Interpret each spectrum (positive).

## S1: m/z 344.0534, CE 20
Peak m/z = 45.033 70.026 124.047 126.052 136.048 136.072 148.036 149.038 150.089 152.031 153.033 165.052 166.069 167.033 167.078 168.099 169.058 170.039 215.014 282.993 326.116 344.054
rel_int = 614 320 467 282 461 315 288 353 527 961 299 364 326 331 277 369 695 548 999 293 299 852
ion = [C2H5O+] [CH5NNaO+] - [C4H9NNaO2+] - [C6H11NNaO+] [C6H7NNaO2+] - - [C5H7NNaO3+] - [C7H10NaO3+] [C5H12NO5+] - - - - - [C6H8NaO7+] - - [precursor]
What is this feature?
Ion C11H15NNaO10+, likely [M+Na]+ of C11H15NO10; structure open. Likely class: Carboxylic acids and derivatives. This ion alone may not settle the call. It comes off at 3.4 min.

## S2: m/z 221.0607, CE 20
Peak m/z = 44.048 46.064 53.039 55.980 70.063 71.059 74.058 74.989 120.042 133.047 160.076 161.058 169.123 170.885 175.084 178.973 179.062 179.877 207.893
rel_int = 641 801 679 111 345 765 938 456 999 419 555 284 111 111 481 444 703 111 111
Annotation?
Fragments with one fitting formula: 74.058 C3H8NO+, 71.059 C3H7N2+, 53.039 C4H5+, 46.064 C2H8N+. It comes off at 3.4 min.

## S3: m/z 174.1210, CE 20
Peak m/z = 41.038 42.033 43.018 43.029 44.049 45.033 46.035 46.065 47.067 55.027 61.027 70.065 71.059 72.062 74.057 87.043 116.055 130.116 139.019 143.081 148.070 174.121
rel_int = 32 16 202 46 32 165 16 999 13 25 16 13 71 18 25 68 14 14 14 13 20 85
ion = - - [C2H3O+] - - [C2H5O+] - [C2H8N+] - - - - [C3H7N2+] - - [C4H7O2+] - - - - - [precursor]
Best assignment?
Ion C7H16N3O2+, likely [M+H]+ of C7H15N3O2; structure open. Likely class: Carboxylic acids and derivatives. It comes off at 3.5 min.
Possible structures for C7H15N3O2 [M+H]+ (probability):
  4-[[amino(dimethylamino)methylidene]amino]butanoic acid, CN(C)C(N)=NCCCC(=O)O, p=45%
  none of these, p=55%

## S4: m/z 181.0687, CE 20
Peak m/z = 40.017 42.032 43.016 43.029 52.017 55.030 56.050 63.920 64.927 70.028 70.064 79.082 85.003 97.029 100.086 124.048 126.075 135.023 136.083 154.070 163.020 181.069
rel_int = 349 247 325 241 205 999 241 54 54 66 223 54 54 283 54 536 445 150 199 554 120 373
ion = [C2H2N+] [C2H4N+] - - [C3H2N+] [C2H3N2+] [C3H6N+] - - [C3H4NO+] [C4H8N+] - [C2HN2O2+] [C5H5O2+] - [C5H6N3O+] - - - - - [precursor]
What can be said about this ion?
Tentatively Paraxanthine, Cn1c(O)nc2ncn(C)c2c1=O (C7H8N4O2, [M+H]+). A better scan would help confirm this. It comes off at 3.4 min.
Possible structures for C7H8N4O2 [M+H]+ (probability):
  Paraxanthine, Cn1c(O)nc2ncn(C)c2c1=O, p=51%
  Theophylline, Cn1c(=O)c2[nH]cnc2n(C)c1=O, p=8%
  Cn1c2ncnc-2c(O)n(C)c1=O, p=5%
  none of these, p=36%

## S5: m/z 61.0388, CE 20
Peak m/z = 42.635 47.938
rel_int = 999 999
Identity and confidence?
Ion formula CH5N2O+; adduct and structure open. A better scan would help confirm this. Some main peaks are unassigned, so the spectrum may be mixed. It comes off at 3.3 min.

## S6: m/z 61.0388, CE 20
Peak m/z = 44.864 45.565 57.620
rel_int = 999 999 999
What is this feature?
Ion formula CH5N2O+; adduct and structure open. A better scan would help confirm this. Some main peaks are unassigned, so the spectrum may be mixed. It comes off at 3.4 min.

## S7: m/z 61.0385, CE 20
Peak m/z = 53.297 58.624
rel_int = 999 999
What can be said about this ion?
Ion formula CH5N2O+; adduct and structure open. A better scan would help confirm this. Some main peaks are unassigned, so the spectrum may be mixed. It comes off at 3.4 min.

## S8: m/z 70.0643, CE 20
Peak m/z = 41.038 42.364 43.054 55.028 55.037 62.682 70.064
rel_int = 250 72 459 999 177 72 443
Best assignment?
Ion formula C4H8N+; adduct and structure open. A better scan would help confirm this. Some main peaks are unassigned, so the spectrum may be mixed. It comes off at 3.5 min.

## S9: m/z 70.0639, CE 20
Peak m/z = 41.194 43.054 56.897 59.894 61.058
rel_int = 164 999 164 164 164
ion = - [C3H7+] - - -
Best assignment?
Ion formula C4H8N+; adduct and structure open. A better scan would help confirm this. It comes off at 3.5 min.

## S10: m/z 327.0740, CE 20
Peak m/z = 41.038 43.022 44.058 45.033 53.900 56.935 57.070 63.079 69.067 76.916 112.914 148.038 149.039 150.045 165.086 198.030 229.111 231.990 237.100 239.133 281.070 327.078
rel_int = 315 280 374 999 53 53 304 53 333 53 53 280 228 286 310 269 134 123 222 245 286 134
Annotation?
Losses from the precursor: CH2O2 to 281.070, C5H7NO3 to 198.030. Fragments with one fitting formula: 57.070 C4H9+, 45.033 C2H5O+, 41.038 C3H5+. It comes off at 3.4 min.

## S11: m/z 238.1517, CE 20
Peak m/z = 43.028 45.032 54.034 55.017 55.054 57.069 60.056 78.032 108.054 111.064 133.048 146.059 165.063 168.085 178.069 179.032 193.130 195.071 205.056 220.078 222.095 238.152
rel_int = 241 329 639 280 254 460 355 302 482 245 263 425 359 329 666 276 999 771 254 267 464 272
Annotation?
Losses from the precursor: CH3NO to 193.130. Fragments with one fitting formula: 57.069 C4H9+, 55.054 C4H7+, 55.017 C3H3O+, 54.034 C3H4N+, 45.032 C2H5O+. It comes off at 3.4 min.

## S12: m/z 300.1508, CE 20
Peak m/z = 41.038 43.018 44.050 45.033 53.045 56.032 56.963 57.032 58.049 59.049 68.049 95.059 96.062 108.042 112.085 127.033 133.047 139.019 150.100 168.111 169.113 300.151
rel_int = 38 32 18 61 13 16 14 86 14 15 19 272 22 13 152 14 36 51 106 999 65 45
ion = - - - [C2H5O+] - - - [C3H5O+] - - - [C5H7N2+] - - [C5H10N3+] - - - [C8H12N3+] [C8H14N3O+] - [precursor]
Best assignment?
Ion C13H22N3O5+, likely [M+H]+ of C13H21N3O5; structure open. It comes off at 3.4 min.
Possible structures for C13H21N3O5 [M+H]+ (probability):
  CCC(=O)NCCc1cn(C2OC(CO)C(O)C2O)cn1, p=41%
  none of these, p=59%

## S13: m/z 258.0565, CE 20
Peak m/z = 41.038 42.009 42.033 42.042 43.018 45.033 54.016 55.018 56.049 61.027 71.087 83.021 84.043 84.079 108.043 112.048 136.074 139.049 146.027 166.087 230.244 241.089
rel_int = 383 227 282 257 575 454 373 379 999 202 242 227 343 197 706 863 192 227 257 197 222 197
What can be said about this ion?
Fragments with one fitting formula: 84.079 C5H10N+, 61.027 C2H5O2+, 56.049 C3H6N+, 55.018 C3H3O+, 45.033 C2H5O+, 43.018 C2H3O+, 42.033 C2H4N+, 41.038 C3H5+. Possible markers: 84.079 (lysine or pipecolate immonium). It comes off at 3.5 min.

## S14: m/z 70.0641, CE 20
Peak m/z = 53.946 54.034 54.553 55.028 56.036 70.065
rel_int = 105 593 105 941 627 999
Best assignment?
Ion formula C4H8N+; adduct and structure open. A better scan would help confirm this. Some main peaks are unassigned, so the spectrum may be mixed. It comes off at 3.5 min.

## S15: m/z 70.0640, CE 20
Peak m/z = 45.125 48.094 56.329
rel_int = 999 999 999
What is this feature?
Ion formula C4H8N+; adduct and structure open. A better scan would help confirm this. It comes off at 3.4 min.

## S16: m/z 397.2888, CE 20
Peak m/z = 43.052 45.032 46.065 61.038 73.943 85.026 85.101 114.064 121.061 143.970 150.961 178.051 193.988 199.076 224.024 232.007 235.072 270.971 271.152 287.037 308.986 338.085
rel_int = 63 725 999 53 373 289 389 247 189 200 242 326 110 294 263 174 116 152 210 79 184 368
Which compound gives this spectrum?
Fragments with one fitting formula: 114.064 C4H8N3O+, 85.101 C6H13+, 46.065 C2H8N+, 45.032 C2H5O+, 43.052 C3H7+. It comes off at 3.5 min.

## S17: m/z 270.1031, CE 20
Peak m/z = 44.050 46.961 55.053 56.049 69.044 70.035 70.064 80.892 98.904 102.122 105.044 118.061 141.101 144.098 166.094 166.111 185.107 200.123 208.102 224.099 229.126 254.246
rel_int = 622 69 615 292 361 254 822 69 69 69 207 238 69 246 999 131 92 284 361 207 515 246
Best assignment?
Losses from the precursor: CH2O2 to 224.099. Fragments with one fitting formula: 70.064 C4H8N+, 69.044 C3H5N2+, 56.049 C3H6N+, 55.053 C4H7+, 44.050 C2H6N+. Possible markers: 70.064 (proline immonium). It comes off at 3.4 min.

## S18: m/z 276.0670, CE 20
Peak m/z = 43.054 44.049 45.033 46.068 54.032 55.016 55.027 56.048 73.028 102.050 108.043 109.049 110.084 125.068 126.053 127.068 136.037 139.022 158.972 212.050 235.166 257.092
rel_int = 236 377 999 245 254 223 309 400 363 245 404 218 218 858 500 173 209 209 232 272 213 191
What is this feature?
Losses from the precursor: CH2O2 + H2O to 212.050. Fragments with one fitting formula: 73.028 C3H5O2+, 56.048 C3H6N+, 55.027 C2H3N2+, 54.032 C3H4N+, 45.033 C2H5O+, 44.049 C2H6N+, 43.054 C3H7+. It comes off at 3.4 min.

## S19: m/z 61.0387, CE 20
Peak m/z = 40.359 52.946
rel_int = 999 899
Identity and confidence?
Ion formula CH5N2O+; adduct and structure open. A better scan would help confirm this. Some main peaks are unassigned, so the spectrum may be mixed. It comes off at 3.4 min.

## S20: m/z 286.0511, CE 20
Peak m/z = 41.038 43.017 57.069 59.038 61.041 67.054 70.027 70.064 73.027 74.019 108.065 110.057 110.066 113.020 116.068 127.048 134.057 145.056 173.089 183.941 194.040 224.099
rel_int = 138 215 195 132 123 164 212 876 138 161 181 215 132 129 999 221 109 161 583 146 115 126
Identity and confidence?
Fragments with one fitting formula: 116.068 C5H10NO2+, 73.027 C3H5O2+, 70.064 C4H8N+, 70.027 C3H4NO+, 57.069 C4H9+, 43.017 C2H3O+, 41.038 C3H5+. Possible markers: 70.064 (proline immonium). It comes off at 3.4 min.

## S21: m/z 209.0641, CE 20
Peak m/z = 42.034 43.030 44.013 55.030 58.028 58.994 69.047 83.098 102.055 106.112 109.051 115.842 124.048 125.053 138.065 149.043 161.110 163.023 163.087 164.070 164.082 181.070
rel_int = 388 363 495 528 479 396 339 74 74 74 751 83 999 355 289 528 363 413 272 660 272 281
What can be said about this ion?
Losses from the precursor: CO to 181.070, C2H6O to 163.023, C2H4O2 to 149.043. Fragments with one fitting formula: 102.055 C4H8NO2+, 58.028 C2H4NO+, 55.030 C2H3N2+, 42.034 C2H4N+. It comes off at 3.5 min.

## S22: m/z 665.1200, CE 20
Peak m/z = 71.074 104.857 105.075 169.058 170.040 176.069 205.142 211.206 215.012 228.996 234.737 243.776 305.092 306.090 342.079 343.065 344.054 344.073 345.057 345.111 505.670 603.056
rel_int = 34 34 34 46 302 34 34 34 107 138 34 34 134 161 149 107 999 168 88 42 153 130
ion = - - - [C5H10N2NaO3+] [C5H9NNaO4+] - - - - - - - - - - - - - - - - -
Which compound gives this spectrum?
Tentative composition C22H30N2NaO20+. A better scan would help confirm this. It comes off at 3.5 min.

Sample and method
Source: Homo sapiens
Instrument: Bruker TIMS tof MS
Sample: material: urine; extract: untreated raw urine; factor: Metabolite peak Area; sample source: Urine; chromatography: Reversed phase; Bruker Intensity Solo 1.8 C18-2 (2.1 × 100 mm 1.8 μm 90 Å)
Project: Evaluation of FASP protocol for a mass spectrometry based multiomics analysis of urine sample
